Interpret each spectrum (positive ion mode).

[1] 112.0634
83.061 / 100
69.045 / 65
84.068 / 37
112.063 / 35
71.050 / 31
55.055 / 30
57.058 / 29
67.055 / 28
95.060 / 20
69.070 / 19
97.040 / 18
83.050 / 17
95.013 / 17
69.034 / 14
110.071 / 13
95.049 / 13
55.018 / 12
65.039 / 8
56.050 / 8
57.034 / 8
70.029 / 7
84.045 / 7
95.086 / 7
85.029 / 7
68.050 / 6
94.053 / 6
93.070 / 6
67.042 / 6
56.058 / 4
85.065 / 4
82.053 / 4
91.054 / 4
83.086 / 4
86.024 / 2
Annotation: Neutral losses: CO to 84.068. Low-mass fragments fit 83.061 C4H7N2+, 71.050 C4H7O+, 69.045 C3H5N2+. It comes off at 0.3 min.

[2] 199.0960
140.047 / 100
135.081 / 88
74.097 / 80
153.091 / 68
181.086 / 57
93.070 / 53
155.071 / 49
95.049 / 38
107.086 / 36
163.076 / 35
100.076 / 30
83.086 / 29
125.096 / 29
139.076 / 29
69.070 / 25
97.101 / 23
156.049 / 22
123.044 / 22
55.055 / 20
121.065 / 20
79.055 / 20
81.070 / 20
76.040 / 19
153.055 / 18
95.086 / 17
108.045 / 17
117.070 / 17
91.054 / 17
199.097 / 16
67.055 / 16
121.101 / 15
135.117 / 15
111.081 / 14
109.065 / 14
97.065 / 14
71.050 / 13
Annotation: Neutral losses: H2O to 181.086, 2 H2O to 163.076, CH2O2 to 153.091, CH2O2 + H2O to 135.081. Likely formula C10H14O4 ([M+H]+, ion C10H15O4+). Confidence 0.80. It comes off at 0.5 min.

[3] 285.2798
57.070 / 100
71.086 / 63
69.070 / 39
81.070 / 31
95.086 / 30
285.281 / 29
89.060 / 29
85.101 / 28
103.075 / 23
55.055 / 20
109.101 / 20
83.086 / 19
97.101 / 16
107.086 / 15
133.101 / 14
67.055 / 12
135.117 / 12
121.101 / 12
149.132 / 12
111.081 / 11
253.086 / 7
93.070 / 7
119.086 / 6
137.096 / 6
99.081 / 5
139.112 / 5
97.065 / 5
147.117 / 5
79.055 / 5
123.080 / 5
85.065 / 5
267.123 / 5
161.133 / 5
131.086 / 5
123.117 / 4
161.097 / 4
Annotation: [M+H]+ of C18H36O2; probably stearic acid, CCCCCCCCCCCCCCCCCC(=O)O or a near isomer. Likely class: Fatty Acyls. Confidence 0.80. It comes off at 0.5 min.
Candidates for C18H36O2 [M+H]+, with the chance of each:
stearic acid, CCCCCCCCCCCCCCCCCC(=O)O: 0.27
ethyl hexadecanoate, CCCCCCCCCCCCCCCC(=O)OCC: 0.06
not listed: 0.67

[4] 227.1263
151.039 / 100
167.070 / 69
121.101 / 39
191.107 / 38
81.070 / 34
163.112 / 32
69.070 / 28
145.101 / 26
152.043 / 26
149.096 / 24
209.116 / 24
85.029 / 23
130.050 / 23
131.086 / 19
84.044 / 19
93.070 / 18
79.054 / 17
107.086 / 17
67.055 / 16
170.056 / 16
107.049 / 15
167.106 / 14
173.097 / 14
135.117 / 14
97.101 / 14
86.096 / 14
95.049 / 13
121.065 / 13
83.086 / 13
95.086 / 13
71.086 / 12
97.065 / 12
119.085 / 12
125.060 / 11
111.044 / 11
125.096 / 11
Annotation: Neutral losses: H2O to 209.116, C2H4O2 to 167.106. Low-mass fragments fit 121.101 C9H13+, 81.070 C6H9+, 69.070 C5H9+. It comes off at 0.5 min.

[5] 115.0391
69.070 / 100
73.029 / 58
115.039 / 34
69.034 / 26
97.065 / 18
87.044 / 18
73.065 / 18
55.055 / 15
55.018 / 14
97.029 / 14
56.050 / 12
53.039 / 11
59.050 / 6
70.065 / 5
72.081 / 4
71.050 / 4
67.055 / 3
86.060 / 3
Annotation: Neutral losses: CO to 87.044, C2H2O to 73.029, CH2O2 to 69.034, C2H4O2 to 55.018. Likely formula C5H6O3 ([M+H]+, ion C5H7O3+). Confidence 0.96. It comes off at 0.4 min.
Candidates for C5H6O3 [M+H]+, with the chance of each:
CC1=C(O)C(=O)CO1: 0.13
2,3,4-Pentanetrione, CC(=O)C(=O)C(C)=O: 0.04
not listed: 0.83

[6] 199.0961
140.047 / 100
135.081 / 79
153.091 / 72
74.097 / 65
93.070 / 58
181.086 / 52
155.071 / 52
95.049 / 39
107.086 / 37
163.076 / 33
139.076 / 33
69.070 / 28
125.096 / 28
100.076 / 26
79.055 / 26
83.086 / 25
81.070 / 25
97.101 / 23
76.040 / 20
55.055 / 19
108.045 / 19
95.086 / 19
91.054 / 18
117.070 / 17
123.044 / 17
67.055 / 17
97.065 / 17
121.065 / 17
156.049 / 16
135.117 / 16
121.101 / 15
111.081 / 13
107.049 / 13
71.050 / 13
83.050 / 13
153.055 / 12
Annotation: Neutral losses: H2O to 181.086, 2 H2O to 163.076, CH2O2 to 153.091, CH2O2 + H2O to 135.081. Likely formula C10H14O4 ([M+H]+, ion C10H15O4+). Confidence 0.80. It comes off at 0.3 min.

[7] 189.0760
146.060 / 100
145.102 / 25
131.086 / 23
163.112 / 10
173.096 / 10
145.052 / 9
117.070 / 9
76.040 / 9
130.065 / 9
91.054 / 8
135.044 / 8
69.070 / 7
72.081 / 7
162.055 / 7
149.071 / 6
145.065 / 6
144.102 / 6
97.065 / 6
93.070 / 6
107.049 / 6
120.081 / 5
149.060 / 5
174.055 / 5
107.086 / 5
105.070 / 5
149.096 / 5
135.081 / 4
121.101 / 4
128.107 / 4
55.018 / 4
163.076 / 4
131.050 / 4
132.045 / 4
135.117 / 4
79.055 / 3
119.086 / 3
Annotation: Low-mass fragments fit 120.081 C8H10N+, 69.070 C5H9+. It comes off at 0.2 min.

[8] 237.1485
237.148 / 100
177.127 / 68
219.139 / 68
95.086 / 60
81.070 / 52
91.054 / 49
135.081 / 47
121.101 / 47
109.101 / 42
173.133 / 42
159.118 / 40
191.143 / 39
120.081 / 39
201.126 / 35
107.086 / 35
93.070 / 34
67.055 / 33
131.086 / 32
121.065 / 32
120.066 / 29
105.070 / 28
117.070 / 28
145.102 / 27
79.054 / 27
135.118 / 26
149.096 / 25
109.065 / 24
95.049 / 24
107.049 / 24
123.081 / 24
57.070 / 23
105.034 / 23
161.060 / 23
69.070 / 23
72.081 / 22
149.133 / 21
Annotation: Neutral losses: H2O to 219.139, CH2O2 to 191.143, C2H4O2 to 177.127, CH2O2 + H2O to 173.133. Low-mass fragments fit 95.086 C7H11+, 91.054 C7H7+, 81.070 C6H9+. It comes off at 0.3 min.

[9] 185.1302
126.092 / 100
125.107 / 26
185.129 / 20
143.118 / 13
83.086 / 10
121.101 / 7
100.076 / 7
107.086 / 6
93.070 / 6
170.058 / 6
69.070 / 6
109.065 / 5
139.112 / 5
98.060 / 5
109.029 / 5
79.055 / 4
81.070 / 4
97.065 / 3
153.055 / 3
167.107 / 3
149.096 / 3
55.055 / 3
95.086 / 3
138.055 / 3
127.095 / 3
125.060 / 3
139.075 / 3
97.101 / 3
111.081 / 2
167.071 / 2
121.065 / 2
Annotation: Low-mass fragments fit 125.107 C7H13N2+, 121.101 C9H13+, 83.086 C6H11+. It comes off at 0.2 min.

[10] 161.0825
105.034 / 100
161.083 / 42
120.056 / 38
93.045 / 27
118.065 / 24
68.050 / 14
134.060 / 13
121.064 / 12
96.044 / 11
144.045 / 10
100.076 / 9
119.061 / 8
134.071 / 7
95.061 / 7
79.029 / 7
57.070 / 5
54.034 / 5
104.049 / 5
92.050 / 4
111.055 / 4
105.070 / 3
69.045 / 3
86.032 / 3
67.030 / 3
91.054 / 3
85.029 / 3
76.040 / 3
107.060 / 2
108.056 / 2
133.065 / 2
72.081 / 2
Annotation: Ion formula probably C8H9N4+. It comes off at 0.3 min.

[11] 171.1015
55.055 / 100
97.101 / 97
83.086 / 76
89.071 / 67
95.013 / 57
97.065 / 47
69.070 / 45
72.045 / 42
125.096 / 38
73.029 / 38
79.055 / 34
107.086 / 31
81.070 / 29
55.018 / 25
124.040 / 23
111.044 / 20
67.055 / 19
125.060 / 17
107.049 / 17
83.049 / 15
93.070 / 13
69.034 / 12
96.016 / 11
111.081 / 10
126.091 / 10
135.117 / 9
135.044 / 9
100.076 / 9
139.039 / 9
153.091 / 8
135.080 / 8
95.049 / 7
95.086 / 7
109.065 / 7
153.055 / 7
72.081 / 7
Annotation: Neutral losses: CH2O2 to 125.096, C2H6O to 125.060, CH2O2 + H2O to 107.086, C2H2O3 to 97.101. Composition C9H15O3+; not identified further. Confidence 1.00. It comes off at 0.5 min.
Candidates, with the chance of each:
Azelaic acid, O=C(O)CCCCCCCC(=O)O as [M+H-H2O]+: 0.23
3-pentan-3-yloxolane-2,5-dione, CCC(CC)C1CC(=O)OC1=O as [M+H]+: 0.04
not listed: 0.73

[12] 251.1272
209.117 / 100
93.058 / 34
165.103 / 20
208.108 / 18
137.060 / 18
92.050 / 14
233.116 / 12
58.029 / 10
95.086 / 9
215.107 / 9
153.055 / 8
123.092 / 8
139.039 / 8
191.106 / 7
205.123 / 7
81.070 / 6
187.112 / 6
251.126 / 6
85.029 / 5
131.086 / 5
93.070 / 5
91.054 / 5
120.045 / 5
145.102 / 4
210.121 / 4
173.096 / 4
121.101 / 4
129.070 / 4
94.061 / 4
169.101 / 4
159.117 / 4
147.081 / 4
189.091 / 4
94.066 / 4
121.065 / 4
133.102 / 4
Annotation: Neutral losses: H2O to 233.116, C2H2O to 209.117. Likely formula C14H18O4 ([M+H]+, ion C14H19O4+). A better scan would help confirm this. Confidence 0.76. It comes off at 0.3 min.

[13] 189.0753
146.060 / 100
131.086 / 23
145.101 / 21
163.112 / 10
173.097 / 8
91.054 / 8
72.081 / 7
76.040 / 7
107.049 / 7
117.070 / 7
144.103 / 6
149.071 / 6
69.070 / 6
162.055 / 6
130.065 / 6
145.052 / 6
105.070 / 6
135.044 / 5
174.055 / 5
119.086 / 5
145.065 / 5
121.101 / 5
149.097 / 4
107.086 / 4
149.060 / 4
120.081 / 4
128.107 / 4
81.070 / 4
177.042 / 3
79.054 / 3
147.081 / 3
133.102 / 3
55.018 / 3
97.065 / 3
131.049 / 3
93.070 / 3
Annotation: Low-mass fragments fit 131.086 C10H11+, 105.070 C8H9+, 69.070 C5H9+. It comes off at 0.4 min.

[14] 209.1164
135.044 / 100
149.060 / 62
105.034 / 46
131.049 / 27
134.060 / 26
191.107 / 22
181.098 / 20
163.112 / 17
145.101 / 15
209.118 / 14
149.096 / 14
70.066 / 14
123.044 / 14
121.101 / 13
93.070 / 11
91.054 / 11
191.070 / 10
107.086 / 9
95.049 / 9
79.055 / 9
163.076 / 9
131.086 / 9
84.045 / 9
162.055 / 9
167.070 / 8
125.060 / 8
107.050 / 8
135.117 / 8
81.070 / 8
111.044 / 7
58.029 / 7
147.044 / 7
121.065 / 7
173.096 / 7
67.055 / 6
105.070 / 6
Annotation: Neutral losses: H2O to 191.107, CH2O2 to 163.112, C2H4O2 to 149.096, CH2O2 + H2O to 145.101. Low-mass fragments fit 163.112 C11H15O+, 145.101 C11H13+, 70.066 C4H8N+. It comes off at 0.3 min.

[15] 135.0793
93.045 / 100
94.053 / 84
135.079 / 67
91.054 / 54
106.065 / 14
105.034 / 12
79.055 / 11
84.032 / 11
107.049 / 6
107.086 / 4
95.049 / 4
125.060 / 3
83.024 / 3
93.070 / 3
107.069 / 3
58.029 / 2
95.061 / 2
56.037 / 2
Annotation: Low-mass fragments fit 106.065 C7H8N+, 93.045 C5H5N2+, 91.054 C7H7+. It comes off at 0.3 min.

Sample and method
Organism or sample type: Homo sapiens
Instrument: Q Exactive
Study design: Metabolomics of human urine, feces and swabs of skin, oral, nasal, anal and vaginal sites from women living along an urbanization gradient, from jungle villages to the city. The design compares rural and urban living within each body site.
Material: urine
Clinical group: healthy
Extract: methanol
Method: C18 positive ESI, Q Exactive
Data set: Amerindians UrbanizationGradient
